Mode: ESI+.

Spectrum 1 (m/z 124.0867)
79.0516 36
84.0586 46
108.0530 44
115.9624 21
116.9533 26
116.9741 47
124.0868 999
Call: Best ion formula, uncertain: C6H10N3+. This scan alone may not settle the call. Retention time: 9.2 min.

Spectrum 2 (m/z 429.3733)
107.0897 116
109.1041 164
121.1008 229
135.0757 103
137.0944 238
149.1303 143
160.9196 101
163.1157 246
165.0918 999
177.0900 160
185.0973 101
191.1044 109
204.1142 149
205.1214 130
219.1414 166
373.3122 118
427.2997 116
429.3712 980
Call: Best ion formula, uncertain: C29H49O2+. Retention time: 9.2 min.

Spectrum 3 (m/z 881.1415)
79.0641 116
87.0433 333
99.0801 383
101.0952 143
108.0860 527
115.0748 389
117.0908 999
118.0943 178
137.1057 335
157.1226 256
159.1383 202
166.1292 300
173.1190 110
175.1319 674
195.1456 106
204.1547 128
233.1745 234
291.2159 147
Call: Fragments with one fitting formula: 159.1383 C9H19O2+, 157.1226 C9H17O2+, 117.0908 C6H13O2+, 99.0801 C6H11O+. Retention time: 9.4 min.

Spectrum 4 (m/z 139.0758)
79.0543 118 C6H7+ (loss of C2H4O2)
85.0287 43 C4H5O2+ (loss of C4H6)
93.0678 52
96.0824 52
97.0645 235 C6H9O+ (loss of C2H2O)
115.9661 66
116.9681 61
117.9576 57
126.9704 52
139.0758 999 precursor
Call: C8H11O2+; most likely C8H10O2 as [M+H]+. No structure assigned. Retention time: 9.3 min.
Chance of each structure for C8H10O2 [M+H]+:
3-Acetyl-2,5-dimethylfuran, CC(=O)c1cc(C)oc1C: 0.31
2-bicyclo[3.1.0]hex-2-enyl acetate, CC(=O)OC1=CCC2CC12: 0.03
not listed: 0.66

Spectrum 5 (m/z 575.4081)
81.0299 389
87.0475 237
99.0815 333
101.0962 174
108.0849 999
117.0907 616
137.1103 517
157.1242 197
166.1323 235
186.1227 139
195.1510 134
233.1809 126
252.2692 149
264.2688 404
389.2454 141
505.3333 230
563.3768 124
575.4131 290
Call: Fragments with one fitting formula: 117.0907 C6H13O2+, 101.0962 C6H13O+. Retention time: 9.1 min.

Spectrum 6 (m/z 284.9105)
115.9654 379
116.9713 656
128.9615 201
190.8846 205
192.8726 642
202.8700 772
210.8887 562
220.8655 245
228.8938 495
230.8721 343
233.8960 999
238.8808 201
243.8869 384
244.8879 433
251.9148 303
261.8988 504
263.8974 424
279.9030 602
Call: Reads as inorganic or metal-containing ion. Retention time: 9.2 min.

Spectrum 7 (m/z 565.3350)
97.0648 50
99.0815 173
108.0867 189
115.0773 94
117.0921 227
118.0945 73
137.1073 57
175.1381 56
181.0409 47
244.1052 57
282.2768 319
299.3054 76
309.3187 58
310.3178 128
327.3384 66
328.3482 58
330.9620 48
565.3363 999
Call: Fragments with one fitting formula: 137.1073 C8H13N2+, 97.0648 C6H9O+. Retention time: 9.1 min.

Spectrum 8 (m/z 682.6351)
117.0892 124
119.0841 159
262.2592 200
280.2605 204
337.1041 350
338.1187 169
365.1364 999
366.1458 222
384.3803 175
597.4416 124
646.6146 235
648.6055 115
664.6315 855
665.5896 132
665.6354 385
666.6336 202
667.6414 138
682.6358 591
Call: Best ion formula, uncertain: C42H84NO5+. Retention time: 9.3 min.

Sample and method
Organism or sample type: Homo sapiens
Acquired on: maXis
Extract: ethanol extraction
Material: stool
Recent antibiotic use: <1 month
Project: CMI - UVA Fecal Metabolomics 10.11.2018
Keywords: CMI, GNPS, Fecal, Metabolomics
